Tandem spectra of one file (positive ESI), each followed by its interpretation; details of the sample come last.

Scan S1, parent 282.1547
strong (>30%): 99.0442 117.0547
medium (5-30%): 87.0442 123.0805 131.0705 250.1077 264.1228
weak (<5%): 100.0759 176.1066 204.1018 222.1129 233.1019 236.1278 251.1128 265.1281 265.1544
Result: By mass alone: 131.0705 C6H11O3+, 117.0547 C5H9O3+, 87.0442 C4H7O2+. Observed at 4.6 min.

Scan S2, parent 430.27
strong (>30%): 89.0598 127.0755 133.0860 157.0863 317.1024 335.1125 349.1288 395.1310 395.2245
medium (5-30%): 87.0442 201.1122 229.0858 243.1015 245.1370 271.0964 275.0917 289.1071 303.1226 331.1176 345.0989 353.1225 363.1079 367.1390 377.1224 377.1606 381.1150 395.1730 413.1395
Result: By mass alone: 157.0863 C8H13O3+, 133.0860 C6H13O3+, 127.0755 C7H11O2+, 89.0598 C4H9O2+, 87.0442 C4H7O2+. Observed at 4.6 min.

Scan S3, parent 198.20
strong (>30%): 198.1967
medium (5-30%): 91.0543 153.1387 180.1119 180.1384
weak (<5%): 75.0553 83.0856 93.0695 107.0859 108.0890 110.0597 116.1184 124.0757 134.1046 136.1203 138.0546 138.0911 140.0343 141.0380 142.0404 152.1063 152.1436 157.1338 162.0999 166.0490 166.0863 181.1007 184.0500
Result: No annotation. Observed at 4.6 min.

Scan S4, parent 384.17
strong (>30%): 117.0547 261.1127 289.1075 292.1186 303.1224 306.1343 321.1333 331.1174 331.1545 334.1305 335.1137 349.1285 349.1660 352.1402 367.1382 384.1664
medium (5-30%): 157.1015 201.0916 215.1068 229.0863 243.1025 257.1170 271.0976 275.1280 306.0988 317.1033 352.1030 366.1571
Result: By mass alone: 157.1015 C12H13+, 117.0547 C5H9O3+. Observed at 4.7 min.

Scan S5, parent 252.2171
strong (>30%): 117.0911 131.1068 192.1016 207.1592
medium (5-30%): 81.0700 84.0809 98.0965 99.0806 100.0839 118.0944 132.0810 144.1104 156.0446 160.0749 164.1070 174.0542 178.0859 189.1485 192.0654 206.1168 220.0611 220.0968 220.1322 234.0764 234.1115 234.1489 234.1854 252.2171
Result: No confident match or formula. Observed at 4.5 min.

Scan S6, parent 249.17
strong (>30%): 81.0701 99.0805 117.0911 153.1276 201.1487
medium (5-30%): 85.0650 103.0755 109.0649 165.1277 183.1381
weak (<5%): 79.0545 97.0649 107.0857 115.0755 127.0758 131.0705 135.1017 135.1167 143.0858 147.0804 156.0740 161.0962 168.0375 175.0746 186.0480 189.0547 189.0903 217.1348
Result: By mass alone: 117.0911 C6H13O2+, 103.0755 C5H11O2+, 99.0805 C6H11O+, 85.0650 C5H9O+. Observed at 4.6 min.

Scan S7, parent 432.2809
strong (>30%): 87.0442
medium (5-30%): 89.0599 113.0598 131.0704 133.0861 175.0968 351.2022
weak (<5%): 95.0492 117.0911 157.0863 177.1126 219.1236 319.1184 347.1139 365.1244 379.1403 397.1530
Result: By mass alone: 133.0861 C6H13O3+, 131.0704 C6H11O3+, 113.0598 C6H9O2+, 89.0599 C4H9O2+, 87.0442 C4H7O2+. Observed at 4.5 min.

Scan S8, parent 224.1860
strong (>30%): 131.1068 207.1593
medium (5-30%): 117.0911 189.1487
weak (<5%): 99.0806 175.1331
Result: No confident match or formula. Observed at 4.5 min.

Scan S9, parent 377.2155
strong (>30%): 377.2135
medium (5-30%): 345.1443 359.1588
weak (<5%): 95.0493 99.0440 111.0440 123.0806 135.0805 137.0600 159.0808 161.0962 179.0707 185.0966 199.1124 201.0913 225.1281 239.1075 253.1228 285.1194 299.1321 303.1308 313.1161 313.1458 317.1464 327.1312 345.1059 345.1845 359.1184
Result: By mass alone: 137.0600 C8H9O2+, 135.0805 C9H11O+, 123.0806 C8H11O+, 111.0440 C6H7O2+, 99.0440 C5H7O2+, 95.0493 C6H7O+. Observed at 4.5 min.

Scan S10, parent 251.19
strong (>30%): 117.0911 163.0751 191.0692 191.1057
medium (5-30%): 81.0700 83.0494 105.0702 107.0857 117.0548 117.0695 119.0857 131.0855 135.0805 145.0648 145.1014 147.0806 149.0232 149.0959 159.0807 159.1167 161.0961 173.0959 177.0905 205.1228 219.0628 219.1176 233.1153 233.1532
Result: Not annotated. Observed at 4.7 min.

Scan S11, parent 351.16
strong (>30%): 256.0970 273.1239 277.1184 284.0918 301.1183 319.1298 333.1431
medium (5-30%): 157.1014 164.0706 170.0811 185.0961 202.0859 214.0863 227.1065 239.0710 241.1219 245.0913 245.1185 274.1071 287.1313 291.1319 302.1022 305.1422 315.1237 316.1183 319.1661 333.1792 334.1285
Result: Probably not a sample metabolite as such: calcium adduct ion, CaC16H27N2O4+. (p = 0.57). Observed at 4.6 min.

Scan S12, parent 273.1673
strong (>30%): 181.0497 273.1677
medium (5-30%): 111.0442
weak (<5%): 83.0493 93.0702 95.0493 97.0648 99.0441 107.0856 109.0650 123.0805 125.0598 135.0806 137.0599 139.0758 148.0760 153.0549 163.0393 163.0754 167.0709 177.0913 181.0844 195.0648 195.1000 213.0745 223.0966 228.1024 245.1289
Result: By mass alone: 107.0856 C8H11+, 93.0702 C7H9+. Observed at 4.7 min.

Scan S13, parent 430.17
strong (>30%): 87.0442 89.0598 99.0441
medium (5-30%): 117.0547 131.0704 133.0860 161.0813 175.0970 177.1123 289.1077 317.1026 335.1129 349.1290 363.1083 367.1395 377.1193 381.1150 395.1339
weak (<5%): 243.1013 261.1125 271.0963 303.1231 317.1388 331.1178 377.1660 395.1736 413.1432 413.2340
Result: By mass alone: 161.0813 C7H13O4+, 133.0860 C6H13O3+, 131.0704 C6H11O3+, 117.0547 C5H9O3+, 99.0441 C5H7O2+, 89.0598 C4H9O2+, 87.0442 C4H7O2+. Observed at 4.7 min.

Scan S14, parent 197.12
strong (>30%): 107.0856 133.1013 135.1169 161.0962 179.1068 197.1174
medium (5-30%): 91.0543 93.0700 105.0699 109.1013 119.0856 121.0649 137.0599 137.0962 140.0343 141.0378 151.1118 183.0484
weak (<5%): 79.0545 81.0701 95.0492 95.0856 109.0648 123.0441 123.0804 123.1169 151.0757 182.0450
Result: Unknown. Observed at 4.5 min.

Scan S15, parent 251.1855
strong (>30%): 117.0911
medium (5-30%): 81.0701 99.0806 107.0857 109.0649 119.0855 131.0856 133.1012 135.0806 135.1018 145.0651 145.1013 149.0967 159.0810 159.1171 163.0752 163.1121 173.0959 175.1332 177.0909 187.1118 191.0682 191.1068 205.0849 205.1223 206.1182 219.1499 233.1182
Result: By mass alone: 135.1018 C6H15O3+, 117.0911 C6H13O2+. Observed at 4.5 min.

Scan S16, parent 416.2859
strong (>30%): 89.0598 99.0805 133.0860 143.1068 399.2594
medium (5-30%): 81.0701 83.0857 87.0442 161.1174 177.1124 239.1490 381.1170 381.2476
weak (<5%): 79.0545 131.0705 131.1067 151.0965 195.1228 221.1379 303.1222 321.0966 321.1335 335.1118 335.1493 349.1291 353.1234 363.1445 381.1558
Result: By mass alone: 161.1174 C8H17O3+, 143.1068 C8H15O2+, 133.0860 C6H13O3+, 99.0805 C6H11O+, 89.0598 C4H9O2+, 87.0442 C4H7O2+, 83.0857 C6H11+, 81.0701 C6H9+. Observed at 4.6 min.

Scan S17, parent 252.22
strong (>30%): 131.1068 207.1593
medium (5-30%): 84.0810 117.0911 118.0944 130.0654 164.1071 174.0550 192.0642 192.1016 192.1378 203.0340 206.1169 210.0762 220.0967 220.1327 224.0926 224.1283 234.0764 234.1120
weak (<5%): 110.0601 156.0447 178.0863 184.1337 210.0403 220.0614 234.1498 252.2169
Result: Unassigned. Observed at 4.6 min.

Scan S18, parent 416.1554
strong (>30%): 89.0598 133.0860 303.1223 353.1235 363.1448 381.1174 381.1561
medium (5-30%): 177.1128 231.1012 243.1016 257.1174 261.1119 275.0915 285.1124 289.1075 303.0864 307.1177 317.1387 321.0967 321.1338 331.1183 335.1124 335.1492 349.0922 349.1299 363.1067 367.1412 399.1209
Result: By mass alone: 133.0860 C6H13O3+, 89.0598 C4H9O2+. Observed at 4.5 min.

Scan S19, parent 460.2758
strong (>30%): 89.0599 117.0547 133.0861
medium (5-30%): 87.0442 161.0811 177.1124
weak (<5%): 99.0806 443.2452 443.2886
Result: By mass alone: 161.0811 C7H13O4+, 133.0861 C6H13O3+, 117.0547 C5H9O3+, 89.0599 C4H9O2+, 87.0442 C4H7O2+. Observed at 4.6 min.

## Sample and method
Source given for the study: environmental samples
Acquired on: Q Exactive
Extract: solid-phase extraction (PPL)
Setting: coral reef, Moorea
Material: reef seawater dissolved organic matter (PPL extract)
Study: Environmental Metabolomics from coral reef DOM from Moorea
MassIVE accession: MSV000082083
